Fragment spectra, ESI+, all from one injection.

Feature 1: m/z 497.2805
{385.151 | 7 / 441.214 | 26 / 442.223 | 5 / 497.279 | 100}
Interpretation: Composition C28H43NaO4P+; not identified further. Another ion of the same compound would help confirm this. It comes off at 8.1 min.

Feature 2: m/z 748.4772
{137.061 | 20 / 231.174 | 12 [C16H23O+] / 249.187 | 15 / 250.189 | 6 / 277.179 | 100 / 278.184 | 20 / 295.190 | 6 [C17H27O4+] / 313.273 | 17 [C19H37O3+] / 320.220 | 7 / 351.216 | 16 [C20H31O5+] / 352.225 | 6 [C16H35NO5P+] / 589.445 | 64 [C36H61O6+] / 590.453 | 27 [C36H62O6+•] / 591.447 | 8 / 607.457 | 22 [C36H63O7+] / 608.461 | 8 / 731.477 | 5 / 748.477 | 6 [precursor]}
Interpretation: Tentative composition C38H71NO11P+. Estimated probability 0.59. It comes off at 8.3 min.

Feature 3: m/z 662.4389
{95.084 | 5 / 149.135 | 9 / 165.129 | 4 / 167.143 | 6 [C11H19O+] / 228.195 | 7 / 241.179 | 10 / 257.179 | 6 / 263.234 | 8 / 306.280 | 16 [C20H36NO+] / 337.275 | 14 [C21H37O3+] / 483.246 | 6 / 519.400 | 10 / 521.421 | 100 [C32H57O5+] / 522.422 | 46 / 523.426 | 7}
Interpretation: Tentative composition C34H65NO9P+. It comes off at 7.8 min.

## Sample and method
Source given for the study: food metagenome
Acquired on: maXis
Preparation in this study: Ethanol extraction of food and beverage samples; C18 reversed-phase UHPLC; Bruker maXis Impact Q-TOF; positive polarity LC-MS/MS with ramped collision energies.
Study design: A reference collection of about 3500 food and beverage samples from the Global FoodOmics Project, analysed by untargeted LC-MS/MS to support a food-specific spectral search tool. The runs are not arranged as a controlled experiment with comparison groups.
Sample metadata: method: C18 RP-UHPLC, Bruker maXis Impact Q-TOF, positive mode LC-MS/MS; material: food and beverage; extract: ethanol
Title: Global Foodomics dataset 3500
Repository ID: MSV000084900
